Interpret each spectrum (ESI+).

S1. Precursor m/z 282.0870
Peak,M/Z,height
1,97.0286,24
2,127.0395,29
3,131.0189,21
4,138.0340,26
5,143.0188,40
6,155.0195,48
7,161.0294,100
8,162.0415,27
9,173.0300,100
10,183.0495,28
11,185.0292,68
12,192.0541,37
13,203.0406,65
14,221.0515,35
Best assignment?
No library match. No formula scored well. Small ions: 127.0395 C6H7O3+, 97.0286 C5H5O2+. It comes off at 0.2 min.

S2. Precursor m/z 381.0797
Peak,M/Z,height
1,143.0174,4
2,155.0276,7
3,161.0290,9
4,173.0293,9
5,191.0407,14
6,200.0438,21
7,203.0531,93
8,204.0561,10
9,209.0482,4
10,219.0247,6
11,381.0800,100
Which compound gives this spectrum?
Ion formula C15H18NaO10+; adduct and structure open. A better scan would help confirm this. It comes off at 0.2 min.
Peak assignments: 173.0293 C3H9O8+; 200.0438 C10H9NaO3+•; 203.0531 C6H12NaO6+ (C9H6O4 lost); 381.0800 C15H18NaO10+ precursor

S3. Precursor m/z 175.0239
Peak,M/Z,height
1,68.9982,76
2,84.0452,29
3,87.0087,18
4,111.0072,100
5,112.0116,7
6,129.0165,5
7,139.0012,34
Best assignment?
Ion formula C6H7O6+; adduct and structure open. A better scan would help confirm this. It comes off at 0.3 min.

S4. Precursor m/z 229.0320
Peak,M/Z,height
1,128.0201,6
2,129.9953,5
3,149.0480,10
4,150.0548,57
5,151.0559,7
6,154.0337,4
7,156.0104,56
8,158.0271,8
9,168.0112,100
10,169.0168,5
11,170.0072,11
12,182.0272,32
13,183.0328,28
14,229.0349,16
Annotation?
Ion formula C7H10NaO7+; adduct and structure open. Another ion of the same compound would help confirm this. Much of the strong signal is not assigned to this ion. It comes off at 0.5 min.

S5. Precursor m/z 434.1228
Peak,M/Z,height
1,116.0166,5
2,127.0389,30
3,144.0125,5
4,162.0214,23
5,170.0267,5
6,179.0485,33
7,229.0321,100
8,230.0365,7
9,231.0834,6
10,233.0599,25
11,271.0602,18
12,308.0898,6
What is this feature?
Likely formula C16H23N3O9S ([M+H]+, ion C16H24N3O9S+). Likely class: Carboxylic acids and derivatives. It comes off at 0.5 min.
Peak assignments: 116.0166 C4H6NOS+; 127.0389 C6H7O3+; 162.0214 C5H8NO3S+; 170.0267 C7H8NO2S+; 229.0321 C13H9O2S+; 231.0834 C14H15OS+

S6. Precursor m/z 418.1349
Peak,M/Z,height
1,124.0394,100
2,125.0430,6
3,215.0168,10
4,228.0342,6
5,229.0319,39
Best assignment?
[M+H]+ of C17H23NO11; a weak lead is Cc1ncc(COC2OC(COC(=O)CC(=O)O)C(O)C(O)C2O)c(CO)c1O or something close to it. Likely class: Pyridines and derivatives. A better scan would help confirm this. It comes off at 0.5 min.
Structure candidates for C17H23NO11 [M+H]+, most likely first: Cc1ncc(COC2OC(COC(=O)CC(=O)O)C(O)C(O)C2O)c(CO)c1O 0.70; not listed 0.30
Peak assignments: 124.0394 C6H6NO2+; 228.0342 C5H10NO9+ (C12H14O2 lost)

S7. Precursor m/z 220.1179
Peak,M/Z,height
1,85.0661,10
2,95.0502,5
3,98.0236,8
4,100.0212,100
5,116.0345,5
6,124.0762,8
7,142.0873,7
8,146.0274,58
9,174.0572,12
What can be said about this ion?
Ion formula probably C9H18NO5+. Much of the strong signal is not assigned to this ion. It comes off at 0.6 min.

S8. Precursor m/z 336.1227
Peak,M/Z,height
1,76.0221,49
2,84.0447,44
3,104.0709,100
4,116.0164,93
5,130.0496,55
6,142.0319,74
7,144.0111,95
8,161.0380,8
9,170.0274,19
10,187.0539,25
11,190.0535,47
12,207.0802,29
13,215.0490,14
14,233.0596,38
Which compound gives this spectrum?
[M+H]+ of C12H21N3O6S; probably Glutathione ethyl ester, CCOC(=O)CNC(=O)C(CS)NC(=O)CCC(N)C(=O)O or a near isomer. It comes off at 0.7 min.
Structure candidates for C12H21N3O6S [M+H]+, most likely first: Glutathione ethyl ester, CCOC(=O)CNC(=O)C(CS)NC(=O)CCC(N)C(=O)O 0.78; not listed 0.22
Peak assignments: 76.0221 C2H6NS+; 84.0447 C4H6NO+; 104.0709 C4H10NO2+; 116.0164 C4H6NOS+; 130.0496 C5H8NO3+; 142.0319 C6H8NOS+ (C6H14N2O5 lost); 144.0111 C5H6NO2S+ (C7H16N2O4 lost); 161.0380 C5H9N2O2S+ (C7H13NO4 lost); 170.0274 C7H8NO2S+ (C5H14N2O4 lost); 187.0539 C7H11N2O2S+ (C5H11NO4 lost); 190.0535 C7H12NO3S+ (C5H10N2O3 lost); 207.0802 C7H15N2O3S+ (C5H7NO3 lost); 215.0490 C8H11N2O3S+ (C4H11NO3 lost); 233.0596 C8H13N2O4S+ (C4H9NO2 lost)

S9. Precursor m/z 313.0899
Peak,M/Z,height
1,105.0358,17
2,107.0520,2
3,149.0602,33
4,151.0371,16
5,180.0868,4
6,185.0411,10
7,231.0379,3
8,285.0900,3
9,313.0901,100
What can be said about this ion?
Likely formula C12H18O8 ([M+Na]+, ion C12H18NaO8+). A better scan would help confirm this. It comes off at 0.7 min.
Structure candidates for C12H18O8 [M+Na]+, most likely first: 2,5-dimethyl-4-hydroxy-3(2H)-furanone beta-glucopyranoside, CC1=C(OC2OC(CO)C(O)C(O)C2O)C(=O)C(C)O1 0.41; CC1=C(OC2OC(CO)C(O)C(O)C2O)OC(C)C1=O 0.07; CC1=C(OC2OC(CO)C(O)C(O)C2O)C(=O)OC1C 0.06; not listed 0.46
Peak assignments: 149.0602 C9H9O2+ (C3H9NaO6 lost); 151.0371 C6H8NaO3+ (C6H10O5 lost); 313.0901 C12H18NaO8+ precursor

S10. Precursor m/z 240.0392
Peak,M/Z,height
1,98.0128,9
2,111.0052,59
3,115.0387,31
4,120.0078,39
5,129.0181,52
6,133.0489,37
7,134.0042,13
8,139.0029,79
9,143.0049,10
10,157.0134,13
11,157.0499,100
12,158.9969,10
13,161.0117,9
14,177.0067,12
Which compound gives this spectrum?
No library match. No formula scored well. It comes off at 0.8 min.

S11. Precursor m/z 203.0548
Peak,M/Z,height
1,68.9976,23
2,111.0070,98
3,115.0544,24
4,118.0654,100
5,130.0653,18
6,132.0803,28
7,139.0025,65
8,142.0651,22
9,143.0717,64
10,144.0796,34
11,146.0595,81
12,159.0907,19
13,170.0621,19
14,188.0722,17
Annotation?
Ion formula C8H11O6+; adduct and structure open. A better scan would help confirm this. Much of the strong signal is not assigned to this ion. It comes off at 0.9 min.

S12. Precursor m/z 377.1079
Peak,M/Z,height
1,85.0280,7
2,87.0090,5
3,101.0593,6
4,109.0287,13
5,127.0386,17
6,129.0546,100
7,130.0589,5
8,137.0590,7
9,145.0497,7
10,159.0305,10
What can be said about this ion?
[M+H]+ of C15H20O11; a weak lead is Furaneol 4-(6-malonylglucoside), CC1=C(OC2OC(COC(=O)CC(=O)O)C(O)C(O)C2O)C(=O)C(C)O1 or something close to it. It comes off at 2.7 min.
Structure candidates for C15H20O11 [M+H]+, most likely first: Furaneol 4-(6-malonylglucoside), CC1=C(OC2OC(COC(=O)CC(=O)O)C(O)C(O)C2O)C(=O)C(C)O1 0.54; CC1=C(OC2OC(COC(=O)CC(=O)O)C(O)C(O)C2O)OC(C)C1=O 0.05; not listed 0.41
Peak assignments: 85.0280 C4H5O2+; 101.0593 C5H9O2+; 109.0287 C6H5O2+; 127.0386 C6H7O3+; 129.0546 C6H9O3+; 137.0590 C8H9O2+; 145.0497 C6H9O4+

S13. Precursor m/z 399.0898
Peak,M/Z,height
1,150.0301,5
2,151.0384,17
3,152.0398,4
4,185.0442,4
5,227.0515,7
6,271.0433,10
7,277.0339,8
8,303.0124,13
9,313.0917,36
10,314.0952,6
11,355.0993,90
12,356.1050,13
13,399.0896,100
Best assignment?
[M+Na]+ of C15H20O11; a weak lead is Furaneol 4-(6-malonylglucoside), CC1=C(OC2OC(COC(=O)CC(=O)O)C(O)C(O)C2O)C(=O)C(C)O1 or something close to it. It comes off at 2.7 min.
Structure candidates for C15H20O11 [M+Na]+, most likely first: Furaneol 4-(6-malonylglucoside), CC1=C(OC2OC(COC(=O)CC(=O)O)C(O)C(O)C2O)C(=O)C(C)O1 0.55; CC1=C(OC2OC(COC(=O)CC(=O)O)C(O)C(O)C2O)OC(C)C1=O 0.09; not listed 0.36
Peak assignments: 151.0384 C8H7O3+; 185.0442 C8H9O5+; 271.0433 C9H12NaO8+ (C6H8O3 lost); 277.0339 C13H9O7+ (C2H11NaO4 lost); 313.0917 C14H17O8+ (CH3NaO3 lost); 355.0993 C14H20NaO9+ (CO2 lost); 399.0896 C15H20NaO11+ precursor

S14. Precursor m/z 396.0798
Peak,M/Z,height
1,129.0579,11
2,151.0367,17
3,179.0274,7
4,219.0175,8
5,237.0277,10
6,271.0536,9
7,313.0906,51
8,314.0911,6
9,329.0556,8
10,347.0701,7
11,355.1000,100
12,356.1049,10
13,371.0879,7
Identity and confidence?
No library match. Tentative formulas, best first: C15H20FKN3O4S+, score 0.44. It comes off at 2.7 min.

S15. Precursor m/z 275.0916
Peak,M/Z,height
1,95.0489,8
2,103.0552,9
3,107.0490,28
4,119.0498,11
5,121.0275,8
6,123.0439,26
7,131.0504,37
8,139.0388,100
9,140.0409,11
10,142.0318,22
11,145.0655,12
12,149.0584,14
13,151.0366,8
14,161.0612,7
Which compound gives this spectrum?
[M+H]+ of C15H14O5; best candidate, uncertain: Afzelechin, Oc1ccc(C2Oc3cc(O)cc(O)c3CC2O)cc1. Likely class: Flavonoids. It comes off at 3.5 min.
Structure candidates for C15H14O5 [M+H]+, most likely first: Afzelechin, Oc1ccc(C2Oc3cc(O)cc(O)c3CC2O)cc1 0.66; Apiforol, Oc1ccc(C2CC(O)c3c(O)cc(O)cc3O2)cc1 0.04; Luteoliflavan, Oc1cc(O)c2c(c1)OC(c1ccc(O)c(O)c1)CC2 0.04; not listed 0.26
Peak assignments: 95.0489 C6H7O+ (C9H8O4 lost); 103.0552 C8H7+ (C7H8O5 lost); 107.0490 C7H7O+ (C8H8O4 lost); 119.0498 C8H7O+ (C7H8O4 lost); 121.0275 C7H5O2+ (C8H10O3 lost); 123.0439 C7H7O2+ (C8H8O3 lost); 139.0388 C7H7O3+ (C8H8O2 lost); 145.0655 C10H9O+ (C5H6O4 lost)

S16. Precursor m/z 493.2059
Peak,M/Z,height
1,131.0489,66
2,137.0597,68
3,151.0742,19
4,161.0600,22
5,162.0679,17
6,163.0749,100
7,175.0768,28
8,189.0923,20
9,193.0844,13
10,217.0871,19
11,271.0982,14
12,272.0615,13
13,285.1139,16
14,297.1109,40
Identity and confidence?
Likely formula C25H32O10 ([M+H]+, ion C25H33O10+). It comes off at 3.9 min.
Peak assignments: 131.0489 C9H7O+; 137.0597 C8H9O2+; 161.0600 C10H9O2+; 162.0679 C10H10O2+•; 163.0749 C10H11O2+

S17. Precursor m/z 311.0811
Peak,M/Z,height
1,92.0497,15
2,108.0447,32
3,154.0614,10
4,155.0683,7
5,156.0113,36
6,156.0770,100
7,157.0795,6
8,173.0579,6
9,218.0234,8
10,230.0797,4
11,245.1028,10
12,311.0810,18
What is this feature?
Likely Sulfadimethoxine, COc1cc(NS(=O)(=O)c2ccc(N)cc2)nc(OC)n1 (C12H14N4O4S, [M+H]+). Likely class: Benzene and substituted derivatives. It comes off at 4.4 min.
Structure candidates for C12H14N4O4S [M+H]+, most likely first: Sulfadimethoxine, COc1cc(NS(=O)(=O)c2ccc(N)cc2)nc(OC)n1 0.79; sulphamoprine, COc1cc(OC)nc(NS(=O)(=O)c2ccc(N)cc2)n1 0.09; Sulfadoxine, COc1ncnc(NS(=O)(=O)c2ccc(N)cc2)c1OC 0.05; not listed 0.07
Peak assignments: 92.0497 C6H6N+; 108.0447 C6H6NO+; 154.0614 C6H8N3O2+ (C6H7NO2S lost); 156.0113 C6H6NO2S+ (C6H9N3O2 lost); 156.0770 C6H10N3O2+ (C6H5NO2S lost); 218.0234 C6H8N3O4S+ (C6H7N lost); 245.1028 C12H13N4O2+ (H2O2S lost); 311.0810 C12H15N4O4S+ precursor

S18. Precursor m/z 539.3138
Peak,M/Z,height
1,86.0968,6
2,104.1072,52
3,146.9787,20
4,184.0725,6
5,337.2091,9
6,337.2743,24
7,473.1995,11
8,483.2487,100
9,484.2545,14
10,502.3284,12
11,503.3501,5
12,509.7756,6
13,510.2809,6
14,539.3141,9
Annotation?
Ion formula probably C29H48O7P+. Another ion of the same compound would help confirm this. It comes off at 6.8 min.

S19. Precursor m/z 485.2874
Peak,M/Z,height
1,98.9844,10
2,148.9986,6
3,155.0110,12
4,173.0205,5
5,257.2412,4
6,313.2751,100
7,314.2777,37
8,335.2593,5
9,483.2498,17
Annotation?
Probably LPG 16:0, C22H45O9P, as [M+H]+. It comes off at 7.2 min.

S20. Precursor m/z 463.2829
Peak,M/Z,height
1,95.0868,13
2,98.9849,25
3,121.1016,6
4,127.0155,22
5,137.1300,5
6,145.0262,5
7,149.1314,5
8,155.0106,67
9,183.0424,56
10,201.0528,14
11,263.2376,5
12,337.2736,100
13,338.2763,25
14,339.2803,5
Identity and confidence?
[M+H]+ of C23H43O7P; a weak lead is CCCCCC=CCC=CCCCCCCCC(=O)OCC(O)COP(=O)(O)OCC or something close to it. Likely class: Glycerophospholipids. It comes off at 7.6 min.
Structure candidates for C23H43O7P [M+H]+, most likely first: CCCCCC=CCC=CCCCCCCCC(=O)OCC(O)COP(=O)(O)OCC 0.41; CCCCCC=CCC=CCCCCCCCC(=O)OC(CO)COP(=O)(O)OCC (in silico) 0.05; not listed 0.54
Peak assignments: 98.9849 H4O4P+; 121.1016 C9H13+; 127.0155 C2H8O4P+; 145.0262 C2H10O5P+; 155.0106 C3H8O5P+; 183.0424 C5H12O5P+; 201.0528 C5H14O6P+; 263.2376 C18H31O+; 337.2736 C21H37O3+ (C2H7O4P lost)

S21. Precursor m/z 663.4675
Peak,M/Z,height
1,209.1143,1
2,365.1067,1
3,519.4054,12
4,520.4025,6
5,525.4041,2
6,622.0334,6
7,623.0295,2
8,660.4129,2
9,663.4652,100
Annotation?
Ion formula probably C33H68NaO11+. Another ion of the same compound would help confirm this. It comes off at 8.1 min.

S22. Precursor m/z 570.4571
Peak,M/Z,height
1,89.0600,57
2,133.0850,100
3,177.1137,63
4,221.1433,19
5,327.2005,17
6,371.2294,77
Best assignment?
Ion formula probably C29H64NO9+. A better scan would help confirm this. It comes off at 8.1 min.
Peak assignments: 89.0600 C4H9O2+; 133.0850 C6H13O3+; 327.2005 C14H31O8+

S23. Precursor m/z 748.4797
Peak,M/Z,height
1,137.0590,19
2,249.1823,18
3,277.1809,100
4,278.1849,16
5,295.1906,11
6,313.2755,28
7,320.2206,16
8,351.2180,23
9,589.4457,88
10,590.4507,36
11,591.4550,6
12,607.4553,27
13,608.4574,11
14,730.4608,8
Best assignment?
Ion formula probably C38H71NO11P+. It comes off at 8.4 min.
Peak assignments: 137.0590 C8H9O2+; 277.1809 C17H25O3+; 295.1906 C17H27O4+; 313.2755 C22H35N+•; 351.2180 C20H31O5+; 589.4457 C36H61O6+ (C2H10NO5P lost); 607.4553 C36H63O7+ (C2H8NO4P lost)

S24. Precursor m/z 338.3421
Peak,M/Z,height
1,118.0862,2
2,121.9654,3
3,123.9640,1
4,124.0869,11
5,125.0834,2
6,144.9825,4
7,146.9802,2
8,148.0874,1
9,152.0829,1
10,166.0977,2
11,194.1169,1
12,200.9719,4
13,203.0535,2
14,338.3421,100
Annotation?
Ion formula C22H44NO+; adduct and structure open. A better scan would help confirm this. It comes off at 9.8 min.

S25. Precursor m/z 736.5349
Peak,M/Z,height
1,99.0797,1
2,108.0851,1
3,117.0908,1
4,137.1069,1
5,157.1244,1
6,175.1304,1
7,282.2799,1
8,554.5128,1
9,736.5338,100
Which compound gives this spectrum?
Ion formula C40H75NNaO9+; adduct and structure open. Another ion of the same compound would help confirm this. It comes off at 9.9 min.

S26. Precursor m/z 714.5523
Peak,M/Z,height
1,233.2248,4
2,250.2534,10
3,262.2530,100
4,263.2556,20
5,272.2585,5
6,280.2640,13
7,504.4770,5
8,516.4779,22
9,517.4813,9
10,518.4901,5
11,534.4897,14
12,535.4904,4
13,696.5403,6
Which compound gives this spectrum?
Tentatively the lipid HexCer 34:2;O3 (C40H75NO9, [M+H]+). It comes off at 10.0 min.
Peak assignments: 250.2534 C17H32N+; 262.2530 C18H32N+; 272.2585 C16H34NO2+; 280.2640 C18H34NO+; 504.4770 C33H62NO2+; 516.4779 C34H62NO2+ (C6H14O7 lost); 534.4897 C34H64NO3+ (C6H12O6 lost); 696.5403 C40H74NO8+ (H2O lost)

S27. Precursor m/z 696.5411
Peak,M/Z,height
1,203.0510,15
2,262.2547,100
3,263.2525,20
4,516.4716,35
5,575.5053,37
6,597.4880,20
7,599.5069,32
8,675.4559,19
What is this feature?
Ion formula C40H74NO8+; adduct and structure open. A better scan would help confirm this. It comes off at 10.0 min.

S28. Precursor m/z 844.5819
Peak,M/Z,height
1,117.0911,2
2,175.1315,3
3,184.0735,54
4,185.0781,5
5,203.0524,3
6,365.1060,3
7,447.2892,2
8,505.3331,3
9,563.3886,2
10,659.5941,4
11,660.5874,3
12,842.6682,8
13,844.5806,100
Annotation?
Ion formula probably C47H84NNaO8P+. Another ion of the same compound would help confirm this. It comes off at 10.6 min.
Peak assignments: 117.0911 C6H13O2+; 447.2892 C30H39O3+; 659.5941 C41H80NaO4+ (C6H4NO4P lost); 844.5806 C47H84NNaO8P+ precursor

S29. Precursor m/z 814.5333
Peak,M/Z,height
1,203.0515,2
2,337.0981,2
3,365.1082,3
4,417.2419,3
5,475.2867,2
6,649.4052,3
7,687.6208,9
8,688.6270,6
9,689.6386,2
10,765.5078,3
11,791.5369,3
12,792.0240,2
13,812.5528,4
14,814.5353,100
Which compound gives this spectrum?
Ion formula probably C45H78NNaO8P+. Another ion of the same compound would help confirm this. It comes off at 10.6 min.

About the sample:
Source given for the study: food metagenome
Mass spectrometer: maXis
Study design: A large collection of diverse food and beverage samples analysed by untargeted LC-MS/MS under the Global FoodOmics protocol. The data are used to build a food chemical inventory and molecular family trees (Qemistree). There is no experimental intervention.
Material: strawberry, self picked from field, washed and refrigerated
Method: dilution 1x
Study: GFOP - subsets - Qemistree
Tags: food, global foodomics
